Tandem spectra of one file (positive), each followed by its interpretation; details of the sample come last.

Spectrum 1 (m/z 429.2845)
411.368:241 301.141:230 225.076:999[C11H13O5+] 197.080:348[C10H13O4+] 179.070:370[C10H11O3+] 151.075:271[C9H11O2+] 135.116:170[C10H15+] 125.096:274[C8H13O+] 121.101:220[C9H13+] 109.101:195[C8H13+] 107.086:305[C8H11+] 95.085:354[C7H11+] 83.086:213[C6H11+] 81.070:309[C6H9+] 71.086:247[C5H11+] 71.049:620[C4H7O+] 69.070:292[C5H9+] 57.070:167[C4H9+]
C23H41O7+; most likely C23H40O7 as [M+H]+. No structure assigned. This scan alone may not settle the call. Retention time: 7.7 min.

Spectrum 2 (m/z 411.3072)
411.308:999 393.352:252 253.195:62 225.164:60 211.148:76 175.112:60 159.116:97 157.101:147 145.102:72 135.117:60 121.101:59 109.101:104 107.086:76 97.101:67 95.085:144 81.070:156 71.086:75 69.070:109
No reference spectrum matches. No formula scored well. By mass alone: 159.116 C12H15+, 157.101 C12H13+, 145.102 C11H13+, 135.117 C10H15+, 121.101 C9H13+, 109.101 C8H13+, 107.086 C8H11+, 97.101 C7H13+, 95.085 C7H11+, 81.070 C6H9+, 71.086 C5H11+, 69.070 C5H9+. Retention time: 7.7 min.

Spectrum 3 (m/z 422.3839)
405.357:306[C23H49O5+ loss of NH3] 404.133:72 237.052:76 195.122:636[C8H19O5+] 180.989:742 177.112:142 162.979:175 161.152:71 152.995:202 133.086:427 107.070:107[C4H11O3+] 89.060:999 87.044:153[C4H7O2+] 85.101:707[C6H13+] 73.029:155[C3H5O2+] 71.086:933[C5H11+] 69.070:82[C5H9+] 57.070:748[C4H9+]
Tentatively 2-[2-[2-(2-pentadecoxyethoxy)ethoxy]ethoxy]ethanol, CCCCCCCCCCCCCCCOCCOCCOCCOCCO or a related isomer (C23H48O5, [M+NH4]+). Class: Organooxygen compounds. Retention time: 7.7 min.
Candidates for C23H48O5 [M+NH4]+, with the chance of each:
2-[2-[2-(2-pentadecoxyethoxy)ethoxy]ethoxy]ethanol, CCCCCCCCCCCCCCCOCCOCCOCCOCCO, p=0.39
none of these, p=0.61

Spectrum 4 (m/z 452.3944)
435.367:107[C24H51O6+ loss of NH3] 239.149:370[C10H23O6+] 177.112:104 133.086:644 103.075:75[C5H11O2+] 97.101:42[C7H13+] 89.060:999 85.101:276[C6H13+] 71.086:391[C5H11+] 59.050:48[C3H7O+] 57.070:317[C4H9+]
Tentatively CCCCCCCCCCCCCCOCCOCCOCCOCCOCCO or a related isomer (C24H50O6, [M+NH4]+). Class: Organooxygen compounds. Retention time: 7.7 min.
Candidates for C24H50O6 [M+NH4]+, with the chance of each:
CCCCCCCCCCCCCCOCCOCCOCCOCCOCCO, p=0.55
none of these, p=0.45

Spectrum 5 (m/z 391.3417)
391.337:190 373.312:44 195.123:313[C8H19O5+] 177.112:41 151.097:52[C6H15O4+] 149.023:96 133.086:440 107.070:101[C4H11O3+] 95.085:63[C7H11+] 89.060:999 85.101:325[C6H13+] 81.070:66[C6H9+] 71.086:426[C5H11+] 69.070:54[C5H9+] 57.070:393[C4H9+]
Tentatively 2-[2-[2-(2-tetradecoxyethoxy)ethoxy]ethoxy]ethanol, CCCCCCCCCCCCCCOCCOCCOCCOCCO or a related isomer (C22H46O5, [M+H]+). Class: Organooxygen compounds. Retention time: 7.8 min.
Candidates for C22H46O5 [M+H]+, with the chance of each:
2-[2-[2-(2-tetradecoxyethoxy)ethoxy]ethoxy]ethanol, CCCCCCCCCCCCCCOCCOCCOCCOCCO, p=0.64
none of these, p=0.36

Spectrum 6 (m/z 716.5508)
656.312:42 177.112:105[C8H17O4+] 133.086:439[C6H13O3+] 117.091:48[C6H13O2+] 103.075:49[C5H11O2+] 97.101:67[C7H13+] 90.896:40 89.060:999[C4H9O2+] 87.044:118[C4H7O2+] 85.101:159[C6H13+] 83.085:40[C6H11+] 73.065:105[C4H9O+] 71.086:310[C5H11+] 59.050:46[C3H7O+] 57.070:320[C4H9+]
Tentatively CCCCCCCCCCCCCCOCCOCCOCCOCCOCCOCCOCCOCCOCCOCCOCCO or a related isomer (C36H74O12, [M+NH4]+). Class: Organooxygen compounds. Retention time: 7.8 min.
Candidates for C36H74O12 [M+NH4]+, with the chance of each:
CCCCCCCCCCCCCCOCCOCCOCCOCCOCCOCCOCCOCCOCCOCCOCCO, p=0.56
none of these, p=0.44

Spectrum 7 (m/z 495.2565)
495.256:999[C24H40NaO9+ (precursor)] 442.340:39 439.194:336[C20H32NaO9+ loss of C4H8] 383.132:235[C16H24NaO9+] 309.061:62 286.904:44 285.242:47[C17H33O3+] 235.060:47[C12H11O5+] 211.094:115[C9H16NaO4+] 189.167:40 141.968:39 109.101:33[C8H13+] 95.086:46[C7H11+] 89.060:37[C4H9O2+] 83.086:52[C6H11+] 81.070:58[C6H9+] 71.086:45[C5H11+] 57.070:41[C4H9+]
C24H40NaO9+; most likely C24H40O9 as [M+Na]+. No structure assigned. Class: Carboxylic acids and derivatives. This ion alone may not settle the call. Retention time: 7.8 min.

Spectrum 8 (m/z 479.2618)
479.261:999[C24H40NaO8+ (precursor)] 423.198:100[C20H32NaO8+ loss of C4H8] 367.136:24[C16H24NaO8+] 337.236:36[C20H33O4+] 272.210:17 207.099:280[C10H16NaO3+] 167.067:33[C7H12NaO3+] 133.085:78[C6H13O3+] 123.078:94[C6H12NaO+] 89.060:145[C4H9O2+] 85.101:39[C6H13+] 83.085:17[C6H11+] 81.070:23[C6H9+] 75.962:16 71.086:57[C5H11+] 69.070:19[C5H9+] 59.050:16[C3H7O+] 57.070:50[C4H9+]
[M+Na]+ of C24H40O8; best candidate, uncertain: CC(C)(C)OC(=O)CCOCCOCCOCCOCCOCCOCc1ccccc1. This scan alone may not settle the call. Retention time: 7.8 min.
Candidates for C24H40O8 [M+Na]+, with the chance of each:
CC(C)(C)OC(=O)CCOCCOCCOCCOCCOCCOCc1ccccc1, p=0.53
none of these, p=0.47

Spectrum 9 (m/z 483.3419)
483.344:999[C26H47N2O6+ (precursor)] 381.324:27 315.177:34 209.117:121[C12H17O3+] 191.107:30[C12H15O2+] 167.106:104[C10H15O2+] 149.096:50[C10H13O+] 133.086:42 121.100:29[C9H13+] 121.064:67[C8H9O+] 101.060:37[C5H9O2+] 95.086:38[C7H11+] 89.060:110 85.101:49[C6H13+] 81.070:57[C6H9+] 71.086:49[C5H11+] 69.070:32[C5H9+] 57.070:58[C4H9+]
Ion formula probably C26H47N2O6+. The call may need more than this one scan. Retention time: 7.8 min.
Candidates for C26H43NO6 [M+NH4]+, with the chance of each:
glycohyocholic acid, CC(CCC(=O)NCC(=O)O)C1CCC2C3C(O)C(O)C4CC(O)CCC4(C)C3CCC12C, p=0.09
CC(CCC(=O)NCC(=O)O)C1CCC2C3(O)CCC4CC(O)CCC4(C)C3CC(O)C12C, p=0.05
glycocholic acid, CC(CCC(=O)NCC(=O)O)C1CCC2C3C(O)CC4CC(O)CCC4(C)C3CC(O)C12C, p=0.04
none of these, p=0.82

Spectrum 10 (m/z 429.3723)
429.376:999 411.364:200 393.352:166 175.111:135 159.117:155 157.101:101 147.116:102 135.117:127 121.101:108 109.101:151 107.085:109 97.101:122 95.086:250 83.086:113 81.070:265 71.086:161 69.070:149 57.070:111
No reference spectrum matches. No formula scored well. Precursor loses 2 H2O to 393.352. By mass alone: 159.117 C12H15+, 157.101 C12H13+, 147.116 C11H15+, 135.117 C10H15+, 121.101 C9H13+, 109.101 C8H13+, 107.085 C8H11+, 97.101 C7H13+, 95.086 C7H11+, 83.086 C6H11+, 81.070 C6H9+, 71.086 C5H11+, 69.070 C5H9+, 57.070 C4H9+. Retention time: 7.8 min.

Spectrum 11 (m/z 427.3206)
409.351:515 381.315:999[C27H41O+ loss of CH2O2] 340.278:416 339.269:235 185.132:276[C14H17+] 175.111:231[C12H15O+] 159.117:276[C12H15+] 123.117:212[C9H15+] 109.101:352[C8H13+] 107.085:293[C8H11+] 105.070:244[C8H9+] 97.101:308[C7H13+] 95.085:565[C7H11+] 83.085:245[C6H11+] 81.070:493[C6H9+] 71.086:329[C5H11+] 69.070:358[C5H9+] 57.070:327[C4H9+]
Ion formula probably C28H43O3+. Retention time: 7.9 min.

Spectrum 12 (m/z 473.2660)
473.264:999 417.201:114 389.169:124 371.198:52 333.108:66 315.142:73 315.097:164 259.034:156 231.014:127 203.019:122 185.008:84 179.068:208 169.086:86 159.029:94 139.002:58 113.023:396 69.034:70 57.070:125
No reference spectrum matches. No formula scored well. By mass alone: 169.086 C9H13O3+, 159.029 C6H7O5+, 113.023 C5H5O3+, 69.034 C4H5O+, 57.070 C4H9+. Retention time: 7.9 min.

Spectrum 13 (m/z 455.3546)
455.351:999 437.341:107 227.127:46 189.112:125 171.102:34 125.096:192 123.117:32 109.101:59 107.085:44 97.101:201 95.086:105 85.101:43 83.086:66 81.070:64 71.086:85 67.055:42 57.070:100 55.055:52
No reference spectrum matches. No formula scored well. By mass alone: 125.096 C8H13O+, 123.117 C9H15+, 109.101 C8H13+, 107.085 C8H11+, 97.101 C7H13+, 95.086 C7H11+, 85.101 C6H13+, 83.086 C6H11+, 81.070 C6H9+, 71.086 C5H11+, 67.055 C5H7+, 55.055 C4H7+. Retention time: 7.9 min.

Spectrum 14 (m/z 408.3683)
391.340:94 315.936:69 209.138:436[C9H21O5+] 195.122:285[C8H19O5+] 177.112:130 147.101:139[C7H15O3+] 133.086:335 111.117:80[C8H15+] 107.070:108[C4H11O3+] 103.075:999[C5H11O2+] 99.117:87[C7H15+] 95.086:77[C7H11+] 89.060:689 85.101:470[C6H13+] 71.086:728[C5H11+] 69.070:70[C5H9+] 59.049:791[C3H7O+] 57.070:709[C4H9+]
Tentatively 1-[2-[2-[2-(2-methoxyethoxy)ethoxy]ethoxy]ethoxy]tridecane, CCCCCCCCCCCCCOCCOCCOCCOCCOC or a related isomer (C22H46O5, [M+NH4]+). Class: Organooxygen compounds. Retention time: 7.9 min.
Candidates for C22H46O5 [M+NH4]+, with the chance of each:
1-[2-[2-[2-(2-methoxyethoxy)ethoxy]ethoxy]ethoxy]tridecane, CCCCCCCCCCCCCOCCOCCOCCOCCOC, p=0.69
2-[2-[2-(2-tetradecoxyethoxy)ethoxy]ethoxy]ethanol, CCCCCCCCCCCCCCOCCOCCOCCOCCO, p=0.05
none of these, p=0.26

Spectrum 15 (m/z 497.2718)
497.272:999[C24H42NaO9+ (precursor)] 480.396:55 441.209:318[C20H34NaO9+ loss of C4H8] 385.146:169[C16H26NaO9+] 329.084:45[C12H18NaO9+] 283.175:69[C12H27O7+] 177.112:100[C8H17O4+] 134.089:64 133.086:386[C6H13O3+] 103.075:54[C5H11O2+] 97.101:48[C7H13+] 90.063:102 89.060:940[C4H9O2+] 85.101:157[C6H13+] 73.065:50[C4H9O+] 71.086:277[C5H11+] 59.050:56[C3H7O+] 57.070:244[C4H9+]
C24H42NaO9+; most likely C24H42O9 as [M+Na]+. No structure assigned. Retention time: 7.9 min.

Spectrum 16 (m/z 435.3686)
239.149:69[C10H23O6+] 177.112:55 133.086:386 97.101:50[C7H13+] 89.060:999 85.101:190[C6H13+] 83.086:43[C6H11+] 73.065:45[C4H9O+] 71.086:262[C5H11+] 69.070:41[C5H9+] 57.070:247[C4H9+]
Tentatively CCCCCCCCCCCCCCOCCOCCOCCOCCOCCO or a related isomer (C24H50O6, [M+H]+). Class: Organooxygen compounds. Retention time: 7.9 min.
Candidates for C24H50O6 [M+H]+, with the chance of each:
CCCCCCCCCCCCCCOCCOCCOCCOCCOCCO, p=0.54
none of these, p=0.46

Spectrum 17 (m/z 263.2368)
263.236:999[C18H31O+ (precursor)] 245.226:662[C18H29+ loss of H2O] 163.148:133[C12H19+] 161.132:166[C12H17+] 149.132:131[C11H17+] 147.117:225[C11H15+] 135.117:195[C10H15+] 133.101:260[C10H13+] 123.116:172[C9H15+] 121.101:166[C9H13+] 119.085:172[C9H11+] 109.101:391[C8H13+] 105.070:136[C8H9+] 95.085:582[C7H11+] 93.070:188[C7H9+] 81.070:447[C6H9+] 69.070:160[C5H9+] 67.055:245[C5H7+]
Ion formula C18H31O+; adduct and structure open. Class: Fatty Acyls. Retention time: 7.9 min.

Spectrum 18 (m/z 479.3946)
333.663:51 298.896:52 226.231:47 221.116:72 177.112:66 163.075:76[C10H11O2+] 149.060:55[C9H9O2+] 133.085:251 97.101:101[C7H13+] 89.060:999 87.044:46[C4H7O2+] 85.101:158[C6H13+] 83.085:49[C6H11+] 81.070:88[C6H9+] 78.948:51 71.086:248[C5H11+] 69.070:72[C5H9+] 57.070:265[C4H9+]
Tentatively 3,6,9,12,15,18-Hexaoxadotriacontan-1-ol, CCCCCCCCCCCCCCOCCOCCOCCOCCOCCOCCO or a related isomer (C26H54O7, [M+H]+). Class: Organooxygen compounds. Retention time: 7.9 min.
Candidates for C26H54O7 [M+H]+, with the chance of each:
3,6,9,12,15,18-Hexaoxadotriacontan-1-ol, CCCCCCCCCCCCCCOCCOCCOCCOCCOCCOCCO, p=0.65
none of these, p=0.35

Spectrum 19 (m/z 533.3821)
533.388:312 446.943:74 323.257:378[C20H35O3+] 321.239:65[C18H34NaO3+] 233.115:999[C12H18NaO3+] 182.931:51 135.116:62[C10H15+] 101.060:333[C5H9O2+] 73.015:45 59.054:49 59.049:77[C3H7O+]
Ion formula probably C30H54NaO6+. Retention time: 8.0 min.

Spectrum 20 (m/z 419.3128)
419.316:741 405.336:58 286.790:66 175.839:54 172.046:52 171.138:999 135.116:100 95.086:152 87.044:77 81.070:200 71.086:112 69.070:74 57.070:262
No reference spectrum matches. Ranked ion formulas (unconfirmed): C24H44NaO4+ 0.26. By mass alone: 171.138 C10H19O2+, 135.116 C10H15+, 95.086 C7H11+, 87.044 C4H7O2+, 81.070 C6H9+, 71.086 C5H11+, 69.070 C5H9+, 57.070 C4H9+. Retention time: 8.0 min.

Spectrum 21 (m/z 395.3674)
395.367:999[C29H47+ (precursor)] 213.164:137[C16H21+] 173.132:158[C13H17+] 161.132:135[C12H17+] 159.117:497[C12H15+] 147.117:327[C11H15+] 145.101:384[C11H13+] 135.117:134[C10H15+] 133.101:294[C10H13+] 131.085:147[C10H11+] 109.101:219[C8H13+] 107.085:215[C8H11+] 95.085:335[C7H11+] 83.086:146[C6H11+] 81.070:433[C6H9+] 71.086:194[C5H11+] 69.070:183[C5H9+] 57.070:165[C4H9+]
C29H47+; most likely C29H50O2 as [M+H-2H2O]+. No structure assigned. Class: Steroids and steroid derivatives. Retention time: 8.0 min.

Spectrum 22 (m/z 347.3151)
151.096:256[C6H15O4+] 133.086:167 107.070:66[C4H11O3+] 89.060:999 85.101:207[C6H13+] 71.086:298[C5H11+] 57.070:270[C4H9+]
Likely 2-[2-(2-tetradecoxyethoxy)ethoxy]ethanol, CCCCCCCCCCCCCCOCCOCCOCCO or a close isomer (C20H42O4, [M+H]+). Class: Organooxygen compounds. Retention time: 8.0 min.
Candidates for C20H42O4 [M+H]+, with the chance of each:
2-[2-(2-tetradecoxyethoxy)ethoxy]ethanol, CCCCCCCCCCCCCCOCCOCCOCCO, p=0.71
none of these, p=0.29

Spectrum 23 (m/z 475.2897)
375.716:44 317.158:80 309.962:45 297.741:41 145.086:334[C7H13O3+] 133.101:68[C10H13+] 133.086:51[C6H13O3+] 121.101:55[C9H13+] 109.101:47[C8H13+] 99.008:69[C4H3O3+] 95.086:70[C7H11+] 89.023:999[C3H5O3+] 85.945:46 71.013:166[C3H3O2+] 57.070:97[C4H9+]
Ion formula probably C24H43O9+. Retention time: 8.0 min.

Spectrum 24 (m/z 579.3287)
449.193:67[C20H34O9P+] 375.120:71 319.057:182 262.995:999[C8H8O8P+] 244.984:236[C8H6O7P+] 237.052:135[C8H14O6P+] 235.000:593[C7H8O7P+] 219.005:169[C7H8O6P+] 216.989:116[C7H6O6P+] 207.005:56[C6H8O6P+] 191.010:70[C6H8O5P+] 188.995:61[C6H6O5P+] 180.989:994[C4H6O6P+] 162.979:211[C4H4O5P+] 152.995:207[C3H6O5P+] 145.005:93[C5H6O3P+] 57.070:63[C4H9+] 55.018:62[C3H3O+]
Ion formula probably C28H52O10P+. Retention time: 8.1 min.

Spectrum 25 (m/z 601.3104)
601.311:999[C28H51NaO10P+ (precursor)] 545.249:111[C24H43NaO10P+ loss of C4H8] 527.237:201[C24H41NaO9P+ loss of C4H10O] 499.242:259[C23H41NaO8P+] 471.175:95[C20H33NaO9P+] 443.181:100[C19H33NaO8P+] 369.107:41[C15H23NaO7P+] 315.096:911[C12H21NaO6P+] 287.102:41[C11H21NaO5P+] 259.034:553[C8H13NaO6P+] 215.044:45[C7H13NaO4P+] 213.028:130[C7H11NaO4P+] 179.068:503[C8H12NaO3+] 177.028:128[C4H11NaO4P+]
C28H51NaO10P+; most likely C28H51O10P as [M+Na]+. No structure assigned. Retention time: 8.1 min.

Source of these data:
MS platform: Q Exactive
Method: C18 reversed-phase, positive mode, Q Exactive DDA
Run type: blank
Study: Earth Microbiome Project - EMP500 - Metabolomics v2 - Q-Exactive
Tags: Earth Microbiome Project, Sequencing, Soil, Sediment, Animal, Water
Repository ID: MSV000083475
